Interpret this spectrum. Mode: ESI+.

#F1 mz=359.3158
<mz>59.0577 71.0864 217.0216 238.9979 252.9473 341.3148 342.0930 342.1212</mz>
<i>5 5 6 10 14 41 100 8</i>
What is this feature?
Tentative composition C21H43O4+. This scan alone may not settle the call. Retention time: 227 s.

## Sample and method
Organism or sample type: Homo sapiens
Material: blood plasma
Method: QTOF positive mode
Time: about 3 weeks, before tenth ECT
Clinical group: treatment-resistant depression
Treatment: electroconvulsive therapy
Dataset: Metabolomics Workbench ST000775 - GNPS - Michigan Biomarkers for Refractory Depression (Bluebird) metabolomics pilot study
Repository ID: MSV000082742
